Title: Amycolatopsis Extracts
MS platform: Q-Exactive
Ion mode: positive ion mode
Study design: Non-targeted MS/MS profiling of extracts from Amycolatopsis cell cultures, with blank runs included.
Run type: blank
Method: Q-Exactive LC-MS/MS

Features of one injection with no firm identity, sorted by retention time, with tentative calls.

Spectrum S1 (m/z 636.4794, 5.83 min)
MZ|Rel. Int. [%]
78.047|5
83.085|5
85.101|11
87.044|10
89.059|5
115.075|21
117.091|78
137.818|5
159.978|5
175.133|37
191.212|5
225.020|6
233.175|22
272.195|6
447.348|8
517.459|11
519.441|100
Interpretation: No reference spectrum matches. Candidate ion formulas, none certain: C37H66NO7+ (86% of fragment height); C35H67NNaO7+ (89% of fragment height). By mass alone: 87.044 C4H7O2+, 85.101 C6H13+.

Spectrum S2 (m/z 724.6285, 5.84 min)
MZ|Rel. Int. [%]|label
83.086|15|C6H11+
85.101|100|C6H13+
87.044|6|C4H7O2+
89.060|13|
97.101|25|C7H13+
99.117|14|C7H15+
111.117|7|C8H15+
113.132|5|C8H17+
117.091|32|C6H13O2+
127.148|5|C9H19+
141.164|4|C10H21+
155.180|4|C11H23+
179.129|4|C8H19O4+
197.226|5|C14H29+
253.289|13|C18H37+
311.328|8|
341.344|6|C22H45O2+
369.374|23|C24H49O2+
447.349|14|
495.265|5|
496.264|8|
532.622|4|
Interpretation: Ion C40H86NO9+, likely [M+NH4]+ of C40H82O9; structure open. Confidence 0.75.
Structure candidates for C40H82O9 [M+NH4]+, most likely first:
CCCCCCCCCCCCCCCCOCC(C)OCC(C)OCC(C)OCC(C)OCC(C)OCC(C)OCC(C)OCC(C)O (in silico): 0.22
other: 0.78

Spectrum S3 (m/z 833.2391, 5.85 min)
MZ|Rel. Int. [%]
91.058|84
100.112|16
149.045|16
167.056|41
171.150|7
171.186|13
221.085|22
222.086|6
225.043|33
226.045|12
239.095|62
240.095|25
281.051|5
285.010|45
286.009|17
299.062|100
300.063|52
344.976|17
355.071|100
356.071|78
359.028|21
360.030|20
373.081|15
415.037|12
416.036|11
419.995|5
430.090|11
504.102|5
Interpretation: Likely siloxane background ion. Confidence 0.95.

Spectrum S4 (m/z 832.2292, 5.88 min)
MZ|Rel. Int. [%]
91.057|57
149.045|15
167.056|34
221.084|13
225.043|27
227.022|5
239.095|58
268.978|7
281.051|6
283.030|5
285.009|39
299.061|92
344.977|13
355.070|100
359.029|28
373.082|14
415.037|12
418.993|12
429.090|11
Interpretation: Likely siloxane background ion. Confidence 0.95.

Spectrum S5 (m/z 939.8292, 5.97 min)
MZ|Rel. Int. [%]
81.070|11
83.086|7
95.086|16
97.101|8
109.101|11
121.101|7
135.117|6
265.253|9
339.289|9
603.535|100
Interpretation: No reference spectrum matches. Formula: undetermined. By mass alone: 121.101 C9H13+, 109.101 C8H13+, 97.101 C7H13+, 95.086 C7H11+, 83.086 C6H11+, 81.070 C6H9+.

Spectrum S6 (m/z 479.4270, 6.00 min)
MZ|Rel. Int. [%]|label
81.070|8|C6H9+
83.086|6|C6H11+
85.101|2|C6H13+
91.022|1|C3H7OS+
95.086|11|C7H11+
97.101|7|C7H13+
107.086|2|C8H11+
109.101|10|C8H13+
111.117|6|C8H15+
121.101|3|C9H13+
123.117|6|C9H15+
125.133|1|C9H17+
133.068|1|C6H13OS+
135.117|3|C10H15+
137.133|3|C10H17+
149.133|1|C11H17+
151.148|2|C11H19+
163.148|3|C12H19+
165.164|1|C12H21+
177.164|1|C13H21+
185.975|1|
191.180|1|C14H23+
193.195|1|C14H25+
205.197|1|
357.975|1|
429.443|1|C31H57+ (loss of H2OS)
447.347|1|
479.428|100|C31H59OS+ precursor
Interpretation: Best ion formula, uncertain: C31H59OS+. Confidence 0.51.

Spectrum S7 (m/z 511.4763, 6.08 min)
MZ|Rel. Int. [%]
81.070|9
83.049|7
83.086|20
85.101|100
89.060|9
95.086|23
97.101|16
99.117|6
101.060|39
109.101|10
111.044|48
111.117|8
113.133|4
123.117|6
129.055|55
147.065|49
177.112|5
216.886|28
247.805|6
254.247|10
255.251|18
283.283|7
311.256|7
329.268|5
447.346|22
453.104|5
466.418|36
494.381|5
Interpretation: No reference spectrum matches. Candidate ion formulas, none certain: C32H63O4+ (72% of fragment height). Losses from the precursor: C2H7N to 466.418. By mass alone: 123.117 C9H15+, 111.117 C8H15+, 109.101 C8H13+, 99.117 C7H15+, 97.101 C7H13+, 95.086 C7H11+, 89.060 C4H9O2+, 85.101 C6H13+, 83.086 C6H11+, 81.070 C6H9+.

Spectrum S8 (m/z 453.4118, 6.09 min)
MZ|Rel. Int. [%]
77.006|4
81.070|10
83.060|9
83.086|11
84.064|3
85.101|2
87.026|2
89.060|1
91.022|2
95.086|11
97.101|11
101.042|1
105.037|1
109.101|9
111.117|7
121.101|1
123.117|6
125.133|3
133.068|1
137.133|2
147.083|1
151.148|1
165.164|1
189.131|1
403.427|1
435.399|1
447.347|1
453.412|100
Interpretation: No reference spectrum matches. Candidate ion formulas, none certain: C32H53O+ (68% of fragment height). Under C32H53O+: assigned ions: 435.399 C32H51+, 165.164 C12H21+, 151.148 C11H19+, 137.133 C10H17+, 125.133 C9H17+, 123.117 C9H15+, 121.101 C9H13+, 111.117 C8H15+, 109.101 C8H13+, 97.101 C7H13+, 95.086 C7H11+, 85.101 C6H13+, 83.086 C6H11+, 81.070 C6H9+.

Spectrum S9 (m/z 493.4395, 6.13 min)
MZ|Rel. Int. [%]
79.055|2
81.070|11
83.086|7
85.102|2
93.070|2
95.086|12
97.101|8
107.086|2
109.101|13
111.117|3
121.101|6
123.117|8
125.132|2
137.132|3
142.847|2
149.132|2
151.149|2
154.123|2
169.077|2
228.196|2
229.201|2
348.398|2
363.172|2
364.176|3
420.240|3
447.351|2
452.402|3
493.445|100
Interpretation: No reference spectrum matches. Formula: undetermined. By mass alone: 151.149 C11H19+, 137.132 C10H17+, 125.132 C9H17+, 123.117 C9H15+, 121.101 C9H13+, 111.117 C8H15+, 109.101 C8H13+, 107.086 C8H11+, 97.101 C7H13+, 95.086 C7H11+, 93.070 C7H9+, 85.102 C6H13+, 83.086 C6H11+, 81.070 C6H9+, 79.055 C6H7+.

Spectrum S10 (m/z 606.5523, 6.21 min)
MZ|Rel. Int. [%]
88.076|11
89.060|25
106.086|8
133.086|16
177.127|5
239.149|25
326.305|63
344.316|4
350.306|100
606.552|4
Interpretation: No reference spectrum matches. Formula: undetermined. By mass alone: 106.086 C4H12NO2+, 89.060 C4H9O2+, 88.076 C4H10NO+.

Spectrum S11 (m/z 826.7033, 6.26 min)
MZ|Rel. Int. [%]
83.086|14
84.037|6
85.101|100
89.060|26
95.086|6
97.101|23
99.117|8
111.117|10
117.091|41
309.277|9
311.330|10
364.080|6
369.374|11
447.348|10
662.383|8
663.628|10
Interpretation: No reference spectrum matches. Formula: undetermined. By mass alone: 111.117 C8H15+, 99.117 C7H15+, 97.101 C7H13+, 95.086 C7H11+, 89.060 C4H9O2+, 85.101 C6H13+, 83.086 C6H11+.

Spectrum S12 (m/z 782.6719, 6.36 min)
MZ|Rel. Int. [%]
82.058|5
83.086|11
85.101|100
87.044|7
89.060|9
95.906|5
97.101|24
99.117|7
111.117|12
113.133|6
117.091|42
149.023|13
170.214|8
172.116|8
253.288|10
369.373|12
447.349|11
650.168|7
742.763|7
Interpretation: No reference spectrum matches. Formula: undetermined. By mass alone: 113.133 C8H17+, 111.117 C8H15+, 99.117 C7H15+, 97.101 C7H13+, 89.060 C4H9O2+, 87.044 C4H7O2+, 85.101 C6H13+, 83.086 C6H11+.

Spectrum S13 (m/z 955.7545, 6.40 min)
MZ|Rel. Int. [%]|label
81.070|4|C6H9+
95.086|5|C7H11+
97.102|2|C7H13+
109.101|2|C8H13+
121.101|2|C9H13+
321.240|11|C18H34NaO3+
337.273|1|
657.507|35|
955.758|100|C57H104NaO9+ precursor
Interpretation: Best ion formula, uncertain: C57H104NaO9+.

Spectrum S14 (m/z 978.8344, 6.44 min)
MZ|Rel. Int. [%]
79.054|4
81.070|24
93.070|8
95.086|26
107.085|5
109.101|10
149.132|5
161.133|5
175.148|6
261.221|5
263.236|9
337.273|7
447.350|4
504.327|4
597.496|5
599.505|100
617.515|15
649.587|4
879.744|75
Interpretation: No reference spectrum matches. Formula: undetermined. By mass alone: 109.101 C8H13+, 107.085 C8H11+, 95.086 C7H11+, 93.070 C7H9+, 81.070 C6H9+.

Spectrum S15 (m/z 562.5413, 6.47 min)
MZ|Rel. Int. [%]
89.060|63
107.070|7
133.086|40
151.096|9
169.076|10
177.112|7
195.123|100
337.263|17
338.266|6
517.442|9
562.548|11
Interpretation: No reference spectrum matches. Formula: undetermined. By mass alone: 107.070 C4H11O3+, 89.060 C4H9O2+.

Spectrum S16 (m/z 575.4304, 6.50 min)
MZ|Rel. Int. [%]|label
193.013|57|C9H5O5+
305.138|100|C17H21O5+
333.169|47|C19H25O5+
Interpretation: [M+H]+ of C35H58O6; a weak lead is 4-O-decyl 1-O,2-O-dioctyl benzene-1,2,4-tricarboxylate, CCCCCCCCCCOC(=O)c1ccc(C(=O)OCCCCCCCC)c(C(=O)OCCCCCCCC)c1 or something close to it. Likely class: Benzene and substituted derivatives. Confidence 0.53.
Structure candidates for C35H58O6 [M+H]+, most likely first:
2-O-decyl 1-O,4-O-dioctyl benzene-1,2,4-tricarboxylate, CCCCCCCCCCOC(=O)c1cc(C(=O)OCCCCCCCC)ccc1C(=O)OCCCCCCCC: 0.30
CC(C)CCCCCCCOC(=O)c1ccc(C(=O)OCCCCCC(C)C)c(C(=O)OCCCCCC(C)C)c1: 0.14
1-O-decyl 2-O,4-O-dioctyl benzene-1,2,4-tricarboxylate, CCCCCCCCCCOC(=O)c1ccc(C(=O)OCCCCCCCC)cc1C(=O)OCCCCCCCC: 0.14
4-O-decyl 1-O,2-O-dioctyl benzene-1,2,4-tricarboxylate, CCCCCCCCCCOC(=O)c1ccc(C(=O)OCCCCCCCC)c(C(=O)OCCCCCCCC)c1: 0.11
other: 0.31

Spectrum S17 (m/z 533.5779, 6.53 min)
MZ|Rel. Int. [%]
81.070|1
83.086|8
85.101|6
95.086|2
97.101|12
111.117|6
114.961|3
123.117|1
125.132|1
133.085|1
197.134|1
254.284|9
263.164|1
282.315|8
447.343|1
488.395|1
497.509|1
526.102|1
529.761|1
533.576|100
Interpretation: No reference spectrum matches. Candidate ion formulas, none certain: C36H73N2+ (72% of fragment height). By mass alone: 125.132 C9H17+, 123.117 C9H15+, 111.117 C8H15+, 97.101 C7H13+, 95.086 C7H11+, 85.101 C6H13+, 83.086 C6H11+, 81.070 C6H9+.

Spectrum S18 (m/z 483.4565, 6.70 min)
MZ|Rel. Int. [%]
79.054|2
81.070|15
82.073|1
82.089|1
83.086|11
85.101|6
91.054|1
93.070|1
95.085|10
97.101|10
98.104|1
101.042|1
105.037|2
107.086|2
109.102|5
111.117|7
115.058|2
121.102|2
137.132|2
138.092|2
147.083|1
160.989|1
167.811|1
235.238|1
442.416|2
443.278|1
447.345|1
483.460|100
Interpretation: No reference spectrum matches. Candidate ion formulas, none certain: C34H59O+ (74% of fragment height). The first would be C34H58O as [M+H]+. Under C34H59O+: fragment formulas: 137.132 C10H17+, 121.102 C9H13+, 111.117 C8H15+, 109.102 C8H13+, 107.086 C8H11+, 97.101 C7H13+, 95.085 C7H11+, 93.070 C7H9+, 91.054 C7H7+, 85.101 C6H13+, 83.086 C6H11+, 81.070 C6H9+, 79.054 C6H7+.

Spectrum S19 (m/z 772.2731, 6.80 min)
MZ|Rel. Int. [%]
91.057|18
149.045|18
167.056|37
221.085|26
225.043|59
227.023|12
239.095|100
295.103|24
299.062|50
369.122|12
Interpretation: Likely siloxane background ion. Confidence 0.95.
